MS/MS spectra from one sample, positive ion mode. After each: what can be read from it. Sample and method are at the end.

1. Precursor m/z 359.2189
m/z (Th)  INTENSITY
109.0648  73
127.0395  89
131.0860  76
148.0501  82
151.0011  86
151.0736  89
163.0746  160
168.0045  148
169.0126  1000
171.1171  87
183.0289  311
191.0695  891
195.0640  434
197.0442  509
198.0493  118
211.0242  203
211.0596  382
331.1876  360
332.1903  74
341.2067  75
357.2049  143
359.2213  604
Neutral losses: C2H4 to 331.1876. By mass alone: 109.0648 C7H9O+. Eluted at 5.6 min.

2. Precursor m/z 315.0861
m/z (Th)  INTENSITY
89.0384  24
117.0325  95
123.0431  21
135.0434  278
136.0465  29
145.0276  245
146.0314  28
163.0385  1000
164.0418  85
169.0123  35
C17H15O6+; most likely C17H14O6 as [M+H]+. No structure assigned. Estimated probability 0.82. Eluted at 5.0 min.
Ranked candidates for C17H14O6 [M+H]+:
  3,4-Dihydroxycinnamoyl-(Z)-2-(3,4-dihydroxyphenyl)ethenol, O=C(C=Cc1ccc(O)c(O)c1)OC=Cc1ccc(O)c(O)c1, p=0.27
  O=C(C=Cc1ccc(O)c(O)c1)Cc1ccc(O)cc1C(=O)O, p=0.06
  O=C(C=Cc1ccc(O)c(O)c1)OC=Cc1cc(O)cc(O)c1, p=0.04
  none of these, p=0.63
Annotated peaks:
  117.0325 = C8H5O+
  135.0434 = C8H7O2+
  145.0276 = C9H5O2+
  163.0385 = C9H7O3+

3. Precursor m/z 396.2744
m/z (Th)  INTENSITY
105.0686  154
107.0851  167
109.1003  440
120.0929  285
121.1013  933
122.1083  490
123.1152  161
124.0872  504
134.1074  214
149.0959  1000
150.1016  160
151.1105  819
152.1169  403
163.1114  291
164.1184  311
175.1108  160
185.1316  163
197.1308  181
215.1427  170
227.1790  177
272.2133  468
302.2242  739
C22H38NO5+; most likely C22H34O5 as [M+NH4]+. No structure assigned. Estimated probability 0.76. Eluted at 6.4 min.
Ranked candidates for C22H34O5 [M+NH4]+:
  Pleuromutilin, C=CC1(C)CC(OC(=O)CO)C2(C)C(C)CCC3(CCC(=O)C32)C(C)C1O, p=0.44
  none of these, p=0.56
Annotated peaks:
  105.0686 = C8H9+
  107.0851 = C8H11+
  109.1003 = C8H13+
  120.0929 = C9H12+•
  121.1013 = C9H13+
  149.0959 = C10H13O+
  151.1105 = C10H15O+
  163.1114 = C11H15O+
  164.1184 = C11H16O+•
  175.1108 = C12H15O+
  185.1316 = C14H17+
  197.1308 = C15H17+
  215.1427 = C15H19O+
  272.2133 = C19H28O+•
  302.2242 = C20H30O2+•

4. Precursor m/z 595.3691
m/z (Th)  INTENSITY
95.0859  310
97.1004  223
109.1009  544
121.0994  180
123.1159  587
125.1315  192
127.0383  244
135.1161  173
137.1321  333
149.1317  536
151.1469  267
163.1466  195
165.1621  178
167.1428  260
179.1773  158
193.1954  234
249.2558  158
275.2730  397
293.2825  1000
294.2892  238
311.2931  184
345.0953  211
Best ion formula, uncertain: C29H55O12+. Estimated probability 0.50. Eluted at 4.9 min.
Annotated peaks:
  95.0859 = C7H11+
  97.1004 = C7H13+
  109.1009 = C8H13+
  123.1159 = C9H15+
  125.1315 = C9H17+
  127.0383 = C6H7O3+
  135.1161 = C10H15+
  137.1321 = C10H17+
  149.1317 = C11H17+
  151.1469 = C11H19+
  163.1466 = C12H19+
  165.1621 = C12H21+
  167.1428 = C11H19O+
  193.1954 = C14H25+
  249.2558 = C18H33+
  275.2730 = C20H35+
  293.2825 = C20H37O+
  311.2931 = C20H39O2+

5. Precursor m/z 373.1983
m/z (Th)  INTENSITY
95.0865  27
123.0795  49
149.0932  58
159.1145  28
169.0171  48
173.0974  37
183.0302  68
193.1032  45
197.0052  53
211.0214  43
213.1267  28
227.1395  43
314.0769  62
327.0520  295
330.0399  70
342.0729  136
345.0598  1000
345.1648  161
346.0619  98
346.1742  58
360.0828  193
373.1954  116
Best ion formula, uncertain: C22H29O5+. The call may need more than this one scan. Some main peaks are unassigned, so the spectrum may be mixed. Eluted at 5.8 min.

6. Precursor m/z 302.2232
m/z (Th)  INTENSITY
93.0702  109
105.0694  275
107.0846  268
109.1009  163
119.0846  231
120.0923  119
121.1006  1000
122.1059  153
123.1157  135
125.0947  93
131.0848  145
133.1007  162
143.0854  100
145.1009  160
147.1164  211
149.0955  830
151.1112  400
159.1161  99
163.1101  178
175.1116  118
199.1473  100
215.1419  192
By mass alone: 159.1161 C12H15+, 147.1164 C11H15+, 145.1009 C11H13+, 143.0854 C11H11+, 133.1007 C10H13+, 131.0848 C10H11+, 123.1157 C9H15+, 121.1006 C9H13+, 119.0846 C9H11+, 109.1009 C8H13+, 107.0846 C8H11+, 105.0694 C8H9+, 93.0702 C7H9+. Candidate ion formulas, none certain: C16H33NO2P+ (score 0.26, explains 96%). Eluted at 5.5 min.

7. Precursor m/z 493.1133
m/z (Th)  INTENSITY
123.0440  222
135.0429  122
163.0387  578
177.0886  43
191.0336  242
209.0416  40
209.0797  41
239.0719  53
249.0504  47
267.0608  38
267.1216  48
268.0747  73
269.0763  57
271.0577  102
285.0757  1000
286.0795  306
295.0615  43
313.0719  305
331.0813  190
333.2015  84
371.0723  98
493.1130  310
Best ion formula, uncertain: C26H21O10+. Estimated probability 0.82. Eluted at 5.2 min.
Ranked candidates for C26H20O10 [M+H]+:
  Salvianolic acid C, O=C(C=Cc1ccc(O)c2oc(-c3ccc(O)c(O)c3)cc12)OC(Cc1ccc(O)c(O)c1)C(=O)O, p=0.05
  O=C(O)C=Cc1ccc(OC2Oc3ccc(C=CC(=O)O)cc3OC2c2ccc(O)c(O)c2)c(O)c1, p=0.04
  O=C(C=Cc1ccc2c(c1)OC(c1ccc(O)c(O)c1)C(C(=O)O)O2)OC=Cc1ccc(O)c(O)c1, p=0.04
  O=C(C=Cc1ccc2c(c1)OC(C(=O)O)C(c1ccc(O)c(O)c1)O2)OC=Cc1ccc(O)c(O)c1, p=0.03
  O=C(O)C=Cc1ccc2c(c1)OC(c1ccc(O)c(O)c1)C(c1cc(O)c(O)cc1C=CC(=O)O)O2, p=0.03
  none of these, p=0.81
Annotated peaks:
  135.0429 = C8H7O2+
  163.0387 = C9H7O3+
  191.0336 = C10H7O4+
  209.0797 = C11H13O4+
  271.0577 = C15H11O5+
  285.0757 = C16H13O5+
  331.0813 = C17H15O7+
  371.0723 = C19H15O8+
  493.1130 = precursor

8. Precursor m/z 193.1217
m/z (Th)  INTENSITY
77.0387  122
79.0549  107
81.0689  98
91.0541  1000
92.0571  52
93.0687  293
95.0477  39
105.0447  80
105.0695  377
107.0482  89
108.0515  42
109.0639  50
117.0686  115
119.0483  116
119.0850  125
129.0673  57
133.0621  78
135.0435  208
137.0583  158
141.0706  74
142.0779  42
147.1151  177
Tentatively Senkyunolide A, CCCCC1OC(=O)C2=C1CCC=C2 (C12H16O2, [M+H]+). Estimated probability 0.56. Eluted at 5.9 min.
Ranked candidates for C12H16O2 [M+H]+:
  Senkyunolide A, CCCCC1OC(=O)C2=C1CCC=C2, p=0.56
  3-butan-2-yl-4,5-dihydro-3H-2-benzofuran-1-one, CCC(C)C1OC(=O)C2=C1CCC=C2, p=0.05
  none of these, p=0.39
Annotated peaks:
  77.0387 = C6H5+
  81.0689 = C6H9+
  91.0541 = C7H7+
  93.0687 = C7H9+
  105.0695 = C8H9+ (C4H8O2 lost)
  107.0482 = C7H7O+ (C5H10O lost)
  109.0639 = C7H9O+ (C5H8O lost)
  117.0686 = C9H9+ (C3H8O2 lost)
  119.0483 = C8H7O+ (C4H10O lost)
  119.0850 = C9H11+ (C3H6O2 lost)
  135.0435 = C8H7O2+ (C4H10 lost)

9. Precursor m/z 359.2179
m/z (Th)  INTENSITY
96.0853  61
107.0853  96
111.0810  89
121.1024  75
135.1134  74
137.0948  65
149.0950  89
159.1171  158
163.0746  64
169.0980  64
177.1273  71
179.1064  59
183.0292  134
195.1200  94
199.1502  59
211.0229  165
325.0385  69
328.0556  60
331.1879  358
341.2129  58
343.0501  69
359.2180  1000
C20H32NaO4+; most likely C20H32O4 as [M+Na]+. No structure assigned. Estimated probability 0.73. Eluted at 5.7 min.
Ranked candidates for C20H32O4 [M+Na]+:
  Prostaglandin A1, CCCCCC(O)C=CC1C=CC(=O)C1CCCCCCC(=O)O, p=0.38
  PGB1, CCCCCC(O)C=CC1=C(CCCCCCC(=O)O)C(=O)CC1, p=0.03
  none of these, p=0.59
Annotated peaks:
  107.0853 = C8H11+
  137.0948 = C9H13O+
  149.0950 = C10H13O+
  159.1171 = C12H15+
  163.0746 = C10H11O2+
  177.1273 = C12H17O+
  179.1064 = C11H15O2+
  331.1879 = C18H28NaO4+ (C2H4 lost)
  359.2180 = precursor

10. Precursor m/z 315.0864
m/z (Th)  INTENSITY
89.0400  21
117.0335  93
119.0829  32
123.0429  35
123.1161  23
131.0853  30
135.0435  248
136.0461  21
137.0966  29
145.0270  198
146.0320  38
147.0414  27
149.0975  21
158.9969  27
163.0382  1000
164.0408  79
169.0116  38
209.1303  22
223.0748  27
C17H15O6+; most likely C17H14O6 as [M+H]+. No structure assigned. Estimated probability 0.79. Eluted at 5.0 min.
Ranked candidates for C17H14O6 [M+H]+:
  3,4-Dihydroxycinnamoyl-(Z)-2-(3,4-dihydroxyphenyl)ethenol, O=C(C=Cc1ccc(O)c(O)c1)OC=Cc1ccc(O)c(O)c1, p=0.27
  O=C(C=Cc1ccc(O)c(O)c1)Cc1ccc(O)cc1C(=O)O, p=0.06
  O=C(C=Cc1ccc(O)c(O)c1)OC=Cc1cc(O)cc(O)c1, p=0.04
  none of these, p=0.63
Annotated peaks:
  117.0335 = C8H5O+
  135.0435 = C8H7O2+
  145.0270 = C9H5O2+
  163.0382 = C9H7O3+

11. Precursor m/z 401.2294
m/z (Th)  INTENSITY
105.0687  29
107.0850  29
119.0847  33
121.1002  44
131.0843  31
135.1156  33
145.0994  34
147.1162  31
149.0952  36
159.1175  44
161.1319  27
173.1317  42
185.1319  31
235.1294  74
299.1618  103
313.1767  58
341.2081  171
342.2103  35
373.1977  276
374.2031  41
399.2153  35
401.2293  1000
C22H34NaO5+; most likely C22H34O5 as [M+Na]+. No structure assigned. Estimated probability 0.88. Eluted at 6.4 min.
Annotated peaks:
  105.0687 = C8H9+
  107.0850 = C8H11+
  119.0847 = C9H11+
  121.1002 = C9H13+
  131.0843 = C10H11+
  135.1156 = C10H15+
  147.1162 = C11H15+
  149.0952 = C10H13O+
  161.1319 = C12H17+
  173.1317 = C13H17+
  185.1319 = C14H17+
  235.1294 = C12H20NaO3+
  341.2081 = C20H30NaO3+ (C2H4O2 lost)
  373.1977 = C20H30NaO5+ (C2H4 lost)
  401.2293 = precursor

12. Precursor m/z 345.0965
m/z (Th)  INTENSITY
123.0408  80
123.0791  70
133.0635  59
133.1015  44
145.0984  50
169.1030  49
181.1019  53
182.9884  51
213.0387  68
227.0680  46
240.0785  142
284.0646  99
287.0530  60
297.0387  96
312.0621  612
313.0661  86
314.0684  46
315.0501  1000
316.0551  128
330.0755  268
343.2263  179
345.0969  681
[M+H]+ of C18H16O7, probably Nevadensin, COc1ccc(-c2cc(=O)c3c(O)c(OC)c(O)c(OC)c3o2)cc1. Class: Flavonoids. Estimated probability 0.75. Eluted at 5.8 min.
Ranked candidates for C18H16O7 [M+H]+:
  Nevadensin, COc1ccc(-c2cc(=O)c3c(O)c(OC)c(O)c(OC)c3o2)cc1, p=0.75
  none of these, p=0.25
Annotated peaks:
  123.0791 = C8H11O+
  133.0635 = C9H9O+
  133.1015 = C10H13+
  213.0387 = C9H9O6+
  227.0680 = C14H11O3+
  240.0785 = C15H12O3+•
  287.0530 = C15H11O6+ (C3H6O lost)
  297.0387 = C16H9O6+ (C2H8O lost)
  312.0621 = C17H12O6+•
  315.0501 = C16H11O7+ (C2H6 lost)
  345.0969 = precursor

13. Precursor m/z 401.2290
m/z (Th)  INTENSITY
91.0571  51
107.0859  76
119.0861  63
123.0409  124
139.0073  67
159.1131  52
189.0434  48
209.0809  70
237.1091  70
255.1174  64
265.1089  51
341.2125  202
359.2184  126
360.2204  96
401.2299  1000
Best ion formula, uncertain: C22H34NaO5+. Eluted at 5.7 min.

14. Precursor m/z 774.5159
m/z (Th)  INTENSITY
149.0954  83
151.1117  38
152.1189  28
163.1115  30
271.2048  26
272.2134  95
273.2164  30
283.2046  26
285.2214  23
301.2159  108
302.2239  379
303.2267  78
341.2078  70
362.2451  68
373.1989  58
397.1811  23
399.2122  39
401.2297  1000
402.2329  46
Best ion formula, uncertain: C44H72NO10+. Another ion of the same compound would help confirm this. Estimated probability 0.69. Eluted at 6.4 min.
Annotated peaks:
  149.0954 = C10H13O+
  301.2159 = C20H29O2+
  302.2239 = C20H30O2+•
  341.2078 = C22H29O3+
  362.2451 = C25H32NO+
  373.1989 = C22H29O5+
  401.2297 = C24H33O5+

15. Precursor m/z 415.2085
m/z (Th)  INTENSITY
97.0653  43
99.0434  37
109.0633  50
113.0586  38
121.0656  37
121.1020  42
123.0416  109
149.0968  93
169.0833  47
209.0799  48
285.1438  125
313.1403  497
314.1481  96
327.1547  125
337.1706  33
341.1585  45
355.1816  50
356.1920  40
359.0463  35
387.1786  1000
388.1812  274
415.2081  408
Best ion formula, uncertain: C22H32NaO6+. Estimated probability 0.54. Eluted at 5.8 min.
Annotated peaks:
  97.0653 = C6H9O+
  169.0833 = C7H14NaO3+
  209.0799 = C11H13O4+
  285.1438 = C16H22NaO3+
  327.1547 = C18H24NaO4+ (C4H8O2 lost)
  387.1786 = C20H28NaO6+ (C2H4 lost)
  415.2081 = precursor

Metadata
Source given for the study: Homo sapiens
MS platform: maXis
Method: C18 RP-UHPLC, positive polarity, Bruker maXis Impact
Material: oregano
Extract: ethanol
Title: CIAO C18-LC-MS/MS Positive Polarity
MassIVE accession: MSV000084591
